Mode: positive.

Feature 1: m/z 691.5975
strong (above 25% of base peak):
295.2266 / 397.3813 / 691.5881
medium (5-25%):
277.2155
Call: Candidate ion formulas, none certain: C45H80NaO3+, score 0.08. RT = 585 s

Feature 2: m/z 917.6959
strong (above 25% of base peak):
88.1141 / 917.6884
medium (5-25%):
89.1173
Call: Composition C57H98KO6+; not identified further. Another ion of the same compound would help confirm this. RT = 609 s

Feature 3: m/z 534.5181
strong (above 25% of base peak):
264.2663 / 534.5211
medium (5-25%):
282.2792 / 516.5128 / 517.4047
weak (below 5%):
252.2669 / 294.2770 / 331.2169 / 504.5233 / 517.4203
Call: Tentative composition C35H68NO2+. This scan alone may not settle the call. RT = 513 s

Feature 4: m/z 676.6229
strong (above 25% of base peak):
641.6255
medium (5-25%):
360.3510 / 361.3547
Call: Reads as inorganic or metal-containing ion. RT = 557 s

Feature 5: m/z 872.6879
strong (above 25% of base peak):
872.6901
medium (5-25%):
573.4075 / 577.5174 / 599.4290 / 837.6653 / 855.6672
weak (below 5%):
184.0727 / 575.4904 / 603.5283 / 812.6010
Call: Mass differences fit NH3 to 855.6672. RT = 501 s

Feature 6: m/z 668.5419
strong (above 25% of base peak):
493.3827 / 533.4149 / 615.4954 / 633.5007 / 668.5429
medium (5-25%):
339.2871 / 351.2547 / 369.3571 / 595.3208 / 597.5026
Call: Tentative composition C39H74NO7+. The call may need more than this one scan. RT = 316 s

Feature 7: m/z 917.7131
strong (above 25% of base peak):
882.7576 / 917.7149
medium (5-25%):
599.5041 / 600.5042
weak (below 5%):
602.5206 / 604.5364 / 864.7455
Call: Composition C57H98NaO7+; not identified further. Another ion of the same compound would help confirm this. RT = 556 s

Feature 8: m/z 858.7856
strong (above 25% of base peak):
551.4995 / 561.5232 [C37H69O3+] / 577.5168 [C37H69O4+] / 841.7597 [C55H101O5+ (NH3 lost)]
medium (5-25%):
549.4935 / 559.5104 [C37H67O3+] / 563.5391 [C37H71O3+] / 579.5268 / 599.4993 / 601.5206 [C39H69O4+]
Call: Tentative composition C55H104NO5+. RT = 636 s

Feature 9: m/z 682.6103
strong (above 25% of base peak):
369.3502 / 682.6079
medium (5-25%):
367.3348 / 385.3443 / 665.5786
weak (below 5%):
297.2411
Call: Candidate ion formulas, none certain: C45H80NO3+, score 0.81. Top candidate: [M+NH4]+ of C45H76O3. Under C45H80NO3+: fragment formulas: 385.3443 C27H45O+, 369.3502 C27H45+, 367.3348 C27H43+, 297.2411 C18H33O3+. RT = 595 s

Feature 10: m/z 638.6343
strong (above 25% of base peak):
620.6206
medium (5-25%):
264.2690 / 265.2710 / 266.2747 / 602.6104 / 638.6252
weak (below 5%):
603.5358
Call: Tentative composition C41H82NO3+. What was isolated is the M+2 isotope of that ion. RT = 524 s

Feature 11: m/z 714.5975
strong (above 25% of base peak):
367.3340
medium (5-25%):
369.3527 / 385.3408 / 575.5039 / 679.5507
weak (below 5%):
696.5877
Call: Candidate ion formulas, none certain: C40H80N3O7+, score 0.21. RT = 398 s

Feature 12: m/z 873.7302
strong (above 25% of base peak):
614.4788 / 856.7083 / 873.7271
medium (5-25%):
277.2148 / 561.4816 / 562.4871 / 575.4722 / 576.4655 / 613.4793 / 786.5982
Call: Tentative composition C54H98NO7+. What was isolated is the M+1 isotope of that ion. RT = 544 s

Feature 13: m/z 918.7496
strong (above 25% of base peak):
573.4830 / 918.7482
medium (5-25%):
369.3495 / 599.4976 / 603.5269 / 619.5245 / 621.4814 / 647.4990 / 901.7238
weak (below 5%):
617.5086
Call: No annotation. RT = 594 s

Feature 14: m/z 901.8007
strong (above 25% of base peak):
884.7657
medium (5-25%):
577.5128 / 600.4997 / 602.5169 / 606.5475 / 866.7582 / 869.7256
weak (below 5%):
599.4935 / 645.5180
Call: Tentative composition C57H106NO6+. What was isolated is the M+1 isotope of that ion. RT = 579 s

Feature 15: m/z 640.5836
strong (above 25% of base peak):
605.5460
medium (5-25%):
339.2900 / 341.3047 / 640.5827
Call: Composition C39H78NO5+; not identified further. RT = 510 s

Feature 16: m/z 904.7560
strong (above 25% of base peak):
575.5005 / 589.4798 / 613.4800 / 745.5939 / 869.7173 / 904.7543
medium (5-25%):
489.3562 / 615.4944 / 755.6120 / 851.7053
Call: Composition C55H102NO8+; not identified further. RT = 512 s

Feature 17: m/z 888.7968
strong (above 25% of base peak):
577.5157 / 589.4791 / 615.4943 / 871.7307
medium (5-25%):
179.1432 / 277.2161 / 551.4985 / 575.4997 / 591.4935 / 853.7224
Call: Tentative composition C56H106NO6+. The call may need more than this one scan. Much of the strong signal is not assigned to this ion. RT = 565 s

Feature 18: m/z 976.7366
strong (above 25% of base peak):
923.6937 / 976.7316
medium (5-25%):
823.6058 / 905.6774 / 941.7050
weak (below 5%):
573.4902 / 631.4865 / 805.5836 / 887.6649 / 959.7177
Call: Mass differences fit NH3 to 959.7177, H2O + NH3 to 941.7050. RT = 366 s

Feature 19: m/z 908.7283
strong (above 25% of base peak):
575.4996 [C35H68NaO4+] / 635.4633 [C39H64NaO5+] / 891.6999 [C55H96NaO7+ (NH3 lost)]
medium (5-25%):
549.4828 [C33H66NaO4+] / 579.5253 / 589.4769 [C35H66NaO5+] / 611.4611 [C37H64NaO5+] / 617.5084 [C37H70NaO5+] / 749.6264 / 873.7419
Call: Tentative composition C55H99NNaO7+. Another ion of the same compound would help confirm this. RT = 543 s

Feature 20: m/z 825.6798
strong (above 25% of base peak):
825.6695
medium (5-25%):
184.0729 [C5H15NO4P+]
weak (below 5%):
576.5052 / 602.5142 / 730.5543 / 743.5551 / 766.5484 / 772.6223 / 807.6673
Call: Tentative composition C48H94N2O6P+. RT = 458 s

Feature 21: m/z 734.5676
strong (above 25% of base peak):
369.3501 / 734.5676 [C45H77NNaO5+ precursor]
medium (5-25%):
331.1891 / 349.1995 / 717.5393 [C45H74NaO5+ (NH3 lost)]
weak (below 5%):
184.0727 [C10H11NNaO+] / 383.3279 [C25H44NaO+] / 463.3417 / 573.4812 / 716.5560 [C45H75NNaO4+ (H2O lost)]
Call: Tentative composition C45H77NNaO5+. Another ion of the same compound would help confirm this. RT = 447 s

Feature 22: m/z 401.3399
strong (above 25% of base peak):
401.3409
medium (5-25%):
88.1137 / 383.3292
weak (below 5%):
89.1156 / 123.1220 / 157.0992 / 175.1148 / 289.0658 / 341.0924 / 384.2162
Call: Tentative composition C27H45O2+. This scan alone may not settle the call. RT = 700 s

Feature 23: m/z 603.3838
strong (above 25% of base peak):
369.3542 [C27H45+] / 370.3571
medium (5-25%):
88.1120 / 89.1157 / 235.1419 / 259.2460 / 279.1206 [C13H20NaO5+] / 314.3098 / 586.4400
weak (below 5%):
586.4052
Call: Tentative composition C33H56NaO8+. RT = 441 s

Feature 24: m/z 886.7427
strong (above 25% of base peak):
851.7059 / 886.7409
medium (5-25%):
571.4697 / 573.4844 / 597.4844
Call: Composition C55H100NO7+; not identified further. RT = 527 s

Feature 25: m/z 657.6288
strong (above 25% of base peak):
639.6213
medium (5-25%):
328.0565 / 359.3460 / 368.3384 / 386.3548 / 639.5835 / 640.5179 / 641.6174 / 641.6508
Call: Mass differences fit H2O to 639.6213. Candidate ion formulas, none certain: C43H81N2O2+, score 0.35; C41H86O3P+, score 0.09. RT = 559 s

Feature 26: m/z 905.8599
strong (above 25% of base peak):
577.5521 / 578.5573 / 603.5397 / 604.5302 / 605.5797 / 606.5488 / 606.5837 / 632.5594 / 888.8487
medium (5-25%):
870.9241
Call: Composition C57H113N2O5+; not identified further. Another ion of the same compound would help confirm this. RT = 676 s

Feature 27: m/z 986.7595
strong (above 25% of base peak):
986.7563 [C59H105NO8P+ precursor]
medium (5-25%):
577.5131 / 933.7126 [C59H98O6P+ (2 H2O + NH3 lost)] / 951.7274 [C59H100O7P+ (H2O + NH3 lost)]
weak (below 5%):
575.5056 [C37H67O4+] / 601.5125 / 603.5281 / 695.4802 / 915.7128 [C55H98NO7P+•] / 969.7294 [C59H102O8P+ (NH3 lost)]
Call: Tentative composition C59H105NO8P+. This scan alone may not settle the call. RT = 484 s

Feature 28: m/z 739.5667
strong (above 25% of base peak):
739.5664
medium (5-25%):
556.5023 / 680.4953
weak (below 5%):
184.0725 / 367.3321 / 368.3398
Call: Mass differences fit C3H9N to 680.4953. Candidate ion formulas, none certain: C40H81N2NaO6P+, score 0.09. RT = 373 s

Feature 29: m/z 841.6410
strong (above 25% of base peak):
823.6358 [C47H88N2O7P+ (H2O lost)] / 841.6408 [C47H90N2O8P+ precursor]
medium (5-25%):
184.0727 [C5H15NO4P+] / 369.3601 / 782.5822 [C45H83O8P+•] / 783.5556 / 783.6187 [C45H86NO7P+•] / 783.6440 / 824.6128 [C47H87NO8P+ (NH3 lost)]
weak (below 5%):
729.6078
Call: Likely formula C47H86NO8P ([M+NH4]+, ion C47H90N2O8P+). RT = 402 s

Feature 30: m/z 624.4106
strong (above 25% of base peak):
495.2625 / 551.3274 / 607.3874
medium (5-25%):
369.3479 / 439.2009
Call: Mass differences fit NH3 to 607.3874. Candidate ion formulas, none certain: C40H54N3O3+, score 0.17. RT = 416 s

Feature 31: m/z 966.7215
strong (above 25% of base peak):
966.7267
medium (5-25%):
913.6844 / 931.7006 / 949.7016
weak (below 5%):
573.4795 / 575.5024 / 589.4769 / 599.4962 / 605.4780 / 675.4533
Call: Mass differences fit NH3 to 949.7016. RT = 453 s

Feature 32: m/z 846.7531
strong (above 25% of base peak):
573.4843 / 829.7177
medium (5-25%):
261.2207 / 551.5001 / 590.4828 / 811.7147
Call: Composition C53H100NO6+; not identified further. RT = 559 s

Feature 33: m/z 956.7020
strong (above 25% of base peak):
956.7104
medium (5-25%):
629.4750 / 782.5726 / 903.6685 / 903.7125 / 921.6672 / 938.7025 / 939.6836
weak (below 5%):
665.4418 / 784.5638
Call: Mass differences fit NH3 to 939.6836, H2O to 938.7025, H2O + NH3 to 921.6672. RT = 372 s

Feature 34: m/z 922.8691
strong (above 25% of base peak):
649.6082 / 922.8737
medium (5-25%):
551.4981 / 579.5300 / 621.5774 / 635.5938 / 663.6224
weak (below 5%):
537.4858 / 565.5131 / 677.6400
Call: Tentative composition C58H116NO6+. This scan alone may not settle the call. RT = 685 s

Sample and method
Organism: Rattus norvegicus
Run details: time: 52 weeks of diet; feeding state: Fed; genotype: high capacity runner; treatment: ad libitum feeding; method: reversed phase LC-QTOF; material: plasma
Project: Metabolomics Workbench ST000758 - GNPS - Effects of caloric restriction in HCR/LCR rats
Tags: Metabolomics Workbench, ST000758, MS analysis
